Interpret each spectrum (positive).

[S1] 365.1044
strong (>30%): 365.107 [C12H22NaO11+ (precursor)] 185.043 [C8H9O5+] 231.083 [C8H16NaO6+]
medium (5-30%): 203.052 [C6H12NaO6+] 144.099 223.082 [C8H15O7+] 296.057 174.016 154.037 206.979 129.046 148.091 265.056 [C9H13O9+] 207.116 192.977 128.988 149.009 [C4H5O6+] 127.034 278.035
weak (<5%): 243.040 184.058
Result: Ion C12H22NaO11+, likely [M+Na]+ of C12H22O11; structure open. This scan alone may not settle the call. tR 0.3 min.

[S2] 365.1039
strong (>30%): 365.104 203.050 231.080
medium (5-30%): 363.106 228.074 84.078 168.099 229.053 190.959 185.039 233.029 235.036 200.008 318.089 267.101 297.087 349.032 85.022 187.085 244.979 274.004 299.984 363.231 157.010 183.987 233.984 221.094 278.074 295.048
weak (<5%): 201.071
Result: Ion formula C12H22NaO11+; adduct and structure open. This scan alone may not settle the call. Much of the strong signal is not assigned to this ion. tR 0.3 min.

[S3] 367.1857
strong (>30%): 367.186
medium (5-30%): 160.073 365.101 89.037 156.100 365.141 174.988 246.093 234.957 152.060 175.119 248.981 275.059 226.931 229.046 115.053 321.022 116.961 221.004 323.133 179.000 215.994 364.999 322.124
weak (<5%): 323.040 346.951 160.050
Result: Ion formula C18H27N2O6+; adduct and structure open. This scan alone may not settle the call. tR 0.4 min.

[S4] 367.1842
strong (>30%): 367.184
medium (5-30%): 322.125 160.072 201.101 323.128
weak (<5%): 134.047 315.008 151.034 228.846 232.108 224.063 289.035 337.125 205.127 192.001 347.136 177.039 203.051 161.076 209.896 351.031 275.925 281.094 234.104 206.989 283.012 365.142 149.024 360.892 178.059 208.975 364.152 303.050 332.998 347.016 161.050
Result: Ion formula C18H27N2O6+; adduct and structure open. This scan alone may not settle the call. tR 0.7 min.

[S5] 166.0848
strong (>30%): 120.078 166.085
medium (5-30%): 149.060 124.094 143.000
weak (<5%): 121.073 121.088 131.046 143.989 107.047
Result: Tentative formulas, best first: C7H13NNaO2+, score 0.12. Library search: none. tR 0.7 min.

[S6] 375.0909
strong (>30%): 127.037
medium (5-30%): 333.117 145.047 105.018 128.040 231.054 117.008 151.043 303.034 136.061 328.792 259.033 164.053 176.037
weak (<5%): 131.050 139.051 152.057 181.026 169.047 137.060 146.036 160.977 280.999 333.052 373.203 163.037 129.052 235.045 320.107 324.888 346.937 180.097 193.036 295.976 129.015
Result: Ion formula probably C15H19O11+. This scan alone may not settle the call. Much of the strong signal is not assigned to this ion. tR 1.1 min.

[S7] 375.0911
strong (>30%): 127.038 [C6H7O3+]
medium (5-30%): 331.040 129.034 [C9H5O+] 216.141 231.057 356.143 159.021 143.116 146.050 149.021 261.007 291.098
Result: Ion formula probably C15H19O11+. This scan alone may not settle the call. tR 1.1 min.

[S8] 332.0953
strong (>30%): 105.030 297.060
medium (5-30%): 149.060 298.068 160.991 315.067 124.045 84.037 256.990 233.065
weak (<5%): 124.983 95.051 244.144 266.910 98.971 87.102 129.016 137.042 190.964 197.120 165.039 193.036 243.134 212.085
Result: Ion formula C13H18NO9+; adduct and structure open. This scan alone may not settle the call. Much of the strong signal is not assigned to this ion. tR 1.2 min.

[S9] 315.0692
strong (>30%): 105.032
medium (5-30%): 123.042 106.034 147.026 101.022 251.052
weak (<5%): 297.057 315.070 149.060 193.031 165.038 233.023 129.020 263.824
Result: Tentative formulas, best first: C12H10F3N4O3+, score 0.12. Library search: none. tR 1.2 min.

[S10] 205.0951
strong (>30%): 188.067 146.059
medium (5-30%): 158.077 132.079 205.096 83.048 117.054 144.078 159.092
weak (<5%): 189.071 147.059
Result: Ion formula probably C11H13N2O2+. This scan alone may not settle the call. tR 1.3 min.

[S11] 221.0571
strong (>30%): 221.057 [C10H10ClN4+ (precursor)]
medium (5-30%): 186.088 185.079
weak (<5%): 187.091 108.071 177.051 159.065 [C8H7N4+ (C2H3Cl lost)] 145.027 [C4H6ClN4+ (C6H4 lost)] 148.056 212.058 144.098 198.008 211.071 135.042 175.120 178.996 139.048 128.044 160.039 136.078 219.141 137.060 199.056 209.938 143.082 168.049 194.992 211.958 160.091 169.062 178.206 187.129 213.926 185.116
Result: Ion C10H10ClN4+, likely [M+H]+ of C10H9ClN4; structure open. This scan alone may not settle the call. tR 1.3 min.
Ranked candidates for C10H9ClN4 [M+H]+: 0.26 4-N-(6-chloropyridazin-3-yl)benzene-1,4-diamine, Nc1ccc(Nc2ccc(Cl)nn2)cc1; 0.04 4-N-(5-chloropyrimidin-2-yl)benzene-1,4-diamine, Nc1ccc(Nc2ncc(Cl)cn2)cc1; 0.03 Nc1ccc(Nc2nccc(Cl)n2)cc1 (in silico); 0.67 not listed

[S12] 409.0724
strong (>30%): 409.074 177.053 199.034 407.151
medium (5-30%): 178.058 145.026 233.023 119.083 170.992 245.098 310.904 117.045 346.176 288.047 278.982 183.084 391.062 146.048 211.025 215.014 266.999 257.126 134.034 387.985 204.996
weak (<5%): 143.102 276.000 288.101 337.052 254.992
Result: Ion formula C16H18NaO11+; adduct and structure open. This scan alone may not settle the call. tR 1.3 min.

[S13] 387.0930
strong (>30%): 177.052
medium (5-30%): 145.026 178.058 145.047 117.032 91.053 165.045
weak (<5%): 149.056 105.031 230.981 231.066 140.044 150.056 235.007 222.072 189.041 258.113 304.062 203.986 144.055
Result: Ion formula probably C16H19O11+. Another ion of the same compound would help confirm this. Much of the strong signal is not assigned to this ion. tR 1.4 min.

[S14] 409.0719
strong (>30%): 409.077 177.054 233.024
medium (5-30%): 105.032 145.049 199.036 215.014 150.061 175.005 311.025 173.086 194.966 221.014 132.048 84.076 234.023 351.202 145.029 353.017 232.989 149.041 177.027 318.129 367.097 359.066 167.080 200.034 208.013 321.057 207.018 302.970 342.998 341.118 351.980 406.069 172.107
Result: Ion formula C16H18NaO11+; adduct and structure open. This scan alone may not settle the call. tR 1.4 min.

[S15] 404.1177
strong (>30%): 177.054 [C10H9O3+ feruloyl acylium]
medium (5-30%): 145.025 206.081 [C11H12NO3+] 205.116 99.011 136.048 218.095 279.021 242.147 343.079 206.020 177.020 178.056 234.975 332.995 247.133 289.984 369.343 149.056 158.996 390.089 149.094 [C10H13O+]
weak (<5%): 232.047
Result: Likely O-Feruloylgalactaric acid, COc1cc(C=CC(=O)OC(C(=O)O)C(O)C(O)C(O)C(=O)O)ccc1O (C16H18O11, [M+NH4]+). Another ion of the same compound would help confirm this. tR 1.4 min.

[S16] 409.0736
strong (>30%): 409.073 [C16H18NaO11+ (precursor)] 177.053 233.023
medium (5-30%): 199.040 178.055 145.027 407.227 192.990 197.010
weak (<5%): 117.030 [C6H6NaO+] 149.046 132.955 247.155 235.997 304.969 221.089 392.063 215.014 251.005 [C7H7O10+] 234.026 324.998 202.984 311.051 106.032 162.055 372.146 147.034 275.035 [C8H12NaO9+] 217.047 235.973 221.979 221.032
Result: Ion formula probably C16H18NaO11+. This scan alone may not settle the call. tR 1.5 min.
Ranked candidates for C16H18O11 [M+Na]+: 0.14 O-Feruloylgalactaric acid, COc1cc(C=CC(=O)OC(C(=O)O)C(O)C(O)C(O)C(=O)O)ccc1O; 0.86 not listed

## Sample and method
Organism or sample type: Citrus sinensis
Acquired on: maXis 4G
Extract: ethanol
Material: leaf
Strain: Valencia orange
Data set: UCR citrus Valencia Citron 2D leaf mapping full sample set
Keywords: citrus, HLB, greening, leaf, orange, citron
